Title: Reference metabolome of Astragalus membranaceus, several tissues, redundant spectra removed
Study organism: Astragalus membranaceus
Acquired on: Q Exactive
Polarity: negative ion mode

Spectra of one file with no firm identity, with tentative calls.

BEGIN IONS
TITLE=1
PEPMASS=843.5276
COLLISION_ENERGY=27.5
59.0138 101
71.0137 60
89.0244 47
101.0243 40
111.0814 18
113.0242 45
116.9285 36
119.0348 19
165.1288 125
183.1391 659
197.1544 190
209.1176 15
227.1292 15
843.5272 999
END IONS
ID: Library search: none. No formula scored well. Low-mass fragments fit 165.1288 C11H17O-, 113.0242 C5H5O3-, 101.0243 C4H5O3-, 89.0244 C3H5O3-, 71.0137 C3H3O2-, 59.0138 C2H3O2-.

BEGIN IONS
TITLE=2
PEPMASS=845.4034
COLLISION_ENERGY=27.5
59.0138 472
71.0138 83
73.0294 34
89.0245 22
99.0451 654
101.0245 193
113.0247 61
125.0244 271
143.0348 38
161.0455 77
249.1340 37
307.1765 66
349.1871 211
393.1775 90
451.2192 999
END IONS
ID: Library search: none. No formula scored well. Low-mass fragments fit 125.0244 C6H5O3-, 113.0247 C5H5O3-, 101.0245 C4H5O3-, 99.0451 C5H7O2-, 71.0138 C3H3O2-, 59.0138 C2H3O2-.

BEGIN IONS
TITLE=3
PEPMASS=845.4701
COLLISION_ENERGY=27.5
134.0375 110 C8H6O2-•
149.0607 30
160.0165 210
175.0400 957 C10H7O3-
193.0506 242 C10H9O4-
845.4698 999 C46H69O14- precursor
END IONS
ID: Ion formula probably C46H69O14-. Confidence 0.51.

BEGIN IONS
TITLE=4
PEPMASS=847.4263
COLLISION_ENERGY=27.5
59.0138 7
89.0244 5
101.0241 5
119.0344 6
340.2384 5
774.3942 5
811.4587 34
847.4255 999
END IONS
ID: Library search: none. No formula scored well. Low-mass fragments fit 101.0241 C4H5O3-, 89.0244 C3H5O3-, 59.0138 C2H3O2-.

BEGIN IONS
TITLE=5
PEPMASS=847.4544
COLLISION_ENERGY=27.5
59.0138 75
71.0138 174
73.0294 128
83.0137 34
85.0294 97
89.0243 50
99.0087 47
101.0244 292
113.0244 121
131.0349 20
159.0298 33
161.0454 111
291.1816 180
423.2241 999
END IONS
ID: The ion at 423.2241 would be the monomer if this is a proton-bound dimer. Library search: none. No formula scored well. Low-mass fragments fit 113.0244 C5H5O3-, 101.0244 C4H5O3-, 85.0294 C4H5O2-, 73.0294 C3H5O2-, 71.0138 C3H3O2-, 59.0138 C2H3O2-.

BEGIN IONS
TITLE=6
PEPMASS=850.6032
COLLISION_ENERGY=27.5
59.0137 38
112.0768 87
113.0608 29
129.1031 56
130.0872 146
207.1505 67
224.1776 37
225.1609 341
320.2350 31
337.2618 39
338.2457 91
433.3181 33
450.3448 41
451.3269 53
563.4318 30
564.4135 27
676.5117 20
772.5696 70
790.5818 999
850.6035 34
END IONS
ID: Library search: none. No formula scored well. Losses from the precursor: C2H4O2 to 790.5818. Low-mass fragments fit 130.0872 C6H12NO2-, 129.1031 C6H13N2O-, 112.0768 C6H10NO-.

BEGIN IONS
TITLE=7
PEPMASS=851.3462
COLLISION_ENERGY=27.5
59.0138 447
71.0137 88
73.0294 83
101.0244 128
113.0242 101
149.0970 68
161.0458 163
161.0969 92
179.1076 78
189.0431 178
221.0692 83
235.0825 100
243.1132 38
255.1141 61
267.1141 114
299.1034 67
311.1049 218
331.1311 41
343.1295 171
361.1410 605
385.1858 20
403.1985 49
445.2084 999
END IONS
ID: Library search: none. No formula scored well. Low-mass fragments fit 161.0458 C6H9O5-, 149.0970 C10H13O-, 113.0242 C5H5O3-, 101.0244 C4H5O3-, 73.0294 C3H5O2-, 71.0137 C3H3O2-, 59.0138 C2H3O2-.

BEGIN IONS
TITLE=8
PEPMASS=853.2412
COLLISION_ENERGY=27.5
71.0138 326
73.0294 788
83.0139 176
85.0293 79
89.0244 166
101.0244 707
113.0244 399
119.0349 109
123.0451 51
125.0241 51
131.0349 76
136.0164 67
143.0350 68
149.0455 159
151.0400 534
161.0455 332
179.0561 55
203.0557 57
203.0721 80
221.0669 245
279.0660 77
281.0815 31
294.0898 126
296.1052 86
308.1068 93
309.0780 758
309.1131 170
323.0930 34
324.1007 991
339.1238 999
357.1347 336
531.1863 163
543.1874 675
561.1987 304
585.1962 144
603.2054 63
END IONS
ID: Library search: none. No formula scored well. Low-mass fragments fit 123.0451 C7H7O2-, 113.0244 C5H5O3-, 101.0244 C4H5O3-, 89.0244 C3H5O3-, 85.0293 C4H5O2-, 83.0139 C4H3O2-, 73.0294 C3H5O2-, 71.0138 C3H3O2-.

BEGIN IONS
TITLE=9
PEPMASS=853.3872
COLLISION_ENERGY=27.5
71.0138 124 C3H3O2-
73.0294 11 C3H5O2-
75.0087 53 C2H3O3-
83.0139 11 C4H3O2-
85.0295 89 C4H5O2-
87.0086 10 C3H3O3-
89.0242 52 C3H5O3-
95.0136 17 C5H3O2-
99.0087 134 C4H3O3-
101.0244 77 C4H5O3-
112.9046 6
113.0244 180 C5H5O3-
115.0034 11 C4H3O4-
119.0350 11 C4H7O4-
127.0764 6
157.0142 12 C6H5O5-
161.0456 9 C6H9O5-
272.1813 8
389.2498 10 C27H33O2-
390.2557 14
405.2799 26 C28H37O2-
435.2900 10 C29H39O3-
437.2679 14
453.3018 44 C29H41O4-
515.2997 29
536.4284 7
601.3375 7
673.3236 32 C36H49O12-
791.3975 10
853.3868 999 C42H61O18- precursor
END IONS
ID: C42H61O18-; most likely C42H62O18 as [M-H]-. No structure assigned. Confidence 0.90.

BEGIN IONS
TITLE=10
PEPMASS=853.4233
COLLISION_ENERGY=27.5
60.9931 90 CHO3-
73.0293 20
88.9880 999 C2HO4-
89.0245 21
101.0244 36
659.4174 40 C38H59O9-
677.4271 37
719.4380 312 C40H63O11-
END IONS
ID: Ion formula probably C43H65O17-. Confidence 0.81.
Candidates, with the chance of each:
COC1CC(OC2C(C)OC(OC3C(C)OC(OC4CC5=CCC6C(=O)OC7COC8(C)OC=C(CCC6C5(C)CC4O)C78)CC3OC)CC2OC)OC(C)C1O as [M+HCOO]-, p=0.07
COC1CC(OC2C(C)OC(OC3C(C)OC(OC4CCC5(C)C(=CCC6C(=O)OC7COC8(C)OC=C(CCC65)C78)C4)C(O)C3OC)CC2OC)OC(C)C1O as [M+HCOO]-, p=0.05
CC1CC2OC3(OC2C(C)(C)OC(=O)C(=O)O)C1C1(C)CCC24CC25CCC(OC2OCC(O)C(O)C2OC2OC(CO)C(O)C(O)C2O)C(C)(C)C5CCC4C1(C)C3O as [M-H]- (in silico), p=0.03
not listed, p=0.85

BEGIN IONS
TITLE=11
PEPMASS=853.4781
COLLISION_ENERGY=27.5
71.0138 37 C3H3O2-
73.0293 16 C3H5O2-
78.9857 36 CH3O2S-
79.9574 101
80.9651 384 HO3S-
81.0345 9
85.0294 17 C4H5O2-
87.0085 21 C3H3O3-
94.9806 116 CH3O3S-
96.9601 9
101.0241 23 C4H5O3-
106.9805 15
122.9755 26 C2H3O4S-
125.0242 34 C6H5O3-
134.9756 45 C3H3O4S-
136.9915 19 C3H5O4S-
148.9912 62 C4H5O4S-
152.9864 86 C3H5O5S-
164.9861 137 C4H5O5S-
206.9971 39 C6H7O6S-
225.0073 316 C6H9O7S-
277.2172 18 C18H29O2-
283.0490 18 C9H15O8S-
341.0550 19 C11H17O10S-
559.2592 34 C27H43O10S-
575.2526 25
631.2795 20 C30H47O12S-
853.4777 999 C45H73O13S- precursor
END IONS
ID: Ion formula probably C45H73O13S-. Confidence 0.64.

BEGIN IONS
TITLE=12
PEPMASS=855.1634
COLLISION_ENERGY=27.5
71.0136 29
89.0244 32
101.0244 44 C4H5O3-
113.0245 32
151.0037 51
161.0244 51 C9H5O3-
175.0399 37
178.9985 73
242.0220 41
254.0213 30
256.0368 24
270.0173 97
271.0248 68
298.0123 25
299.0198 169
300.0289 57
301.0352 65 C15H9O7-
313.0378 45
389.0667 25
417.0615 117 C23H13O8-
418.0681 27
432.0489 37
445.0578 45 C24H13O9-
446.0639 54
460.0444 39
474.0604 57
475.0671 162 C25H15O10-
767.1860 46 C37H35O18- (C2O4 lost)
767.4047 27
811.1741 999 C38H35O20- (CO2 lost)
END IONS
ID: Ion formula probably C39H35O22-. Confidence 0.59.

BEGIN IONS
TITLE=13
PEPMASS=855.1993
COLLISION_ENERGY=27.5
145.0295 223 C9H5O2-
163.0401 33
165.0192 207 C8H5O4-
240.0430 48
271.0613 229 C15H11O5-
283.0251 150
284.0326 186 C15H8O6-•
298.0485 302 C16H10O6-•
299.0563 982 C16H11O6-
307.0842 38
503.1202 164 C24H23O12-
607.1465 999 C31H27O13-
811.2093 44 C39H39O19- (CO2 lost)
END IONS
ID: Ion formula probably C40H39O21-. Confidence 0.81.

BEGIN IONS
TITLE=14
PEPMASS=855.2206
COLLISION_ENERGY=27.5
255.0293 27
283.0249 395
298.0484 999 C16H10O6-•
299.0561 77 C16H11O6-
649.1779 708 C30H33O16-
END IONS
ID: C37H43O23-; most likely C37H44O23 as [M-H]-. No structure assigned. Confidence 0.85.
Candidates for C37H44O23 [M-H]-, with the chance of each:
COc1ccc(-c2oc3cc(OC4OC(COC(=O)CC(=O)O)C(O)C(O)C4O)cc(O)c3c(=O)c2OC2OC(C)C(O)C(O)C2OC2OC(CO)C(O)C(O)C2O)cc1 (in silico), p=0.07
COc1cc(OC2OC(COC(=O)CC(=O)O)C(O)C(O)C2O)cc2oc(-c3ccc(O)cc3)c(OC3OC(CO)C(O)C(O)C3OC3OC(C)C(O)C(O)C3O)c(=O)c12 (in silico), p=0.03
not listed, p=0.90

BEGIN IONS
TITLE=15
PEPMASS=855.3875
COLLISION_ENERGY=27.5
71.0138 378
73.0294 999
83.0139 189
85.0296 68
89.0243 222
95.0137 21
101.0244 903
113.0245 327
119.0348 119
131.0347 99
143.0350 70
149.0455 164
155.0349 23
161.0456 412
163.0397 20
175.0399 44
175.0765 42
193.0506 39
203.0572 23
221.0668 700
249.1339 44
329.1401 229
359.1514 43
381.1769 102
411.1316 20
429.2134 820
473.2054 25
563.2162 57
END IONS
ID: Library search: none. No formula scored well. Low-mass fragments fit 113.0245 C5H5O3-, 101.0244 C4H5O3-, 89.0243 C3H5O3-, 85.0296 C4H5O2-, 83.0139 C4H3O2-, 73.0294 C3H5O2-, 71.0138 C3H3O2-.

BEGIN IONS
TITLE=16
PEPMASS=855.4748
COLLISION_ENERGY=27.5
71.0138 220 C3H3O2-
85.0294 44 C4H5O2-
89.0244 299 C3H5O3-
101.0244 159 C4H5O3-
113.0243 132 C5H5O3-
119.0349 78 C4H7O4-
795.4545 999 C42H67O14- (C2H4O2 lost)
855.4775 96 C44H71O16- precursor
END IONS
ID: C44H71O16-; most likely C42H68O14 as [M+CH3COO]-. No structure assigned. Confidence 0.79.
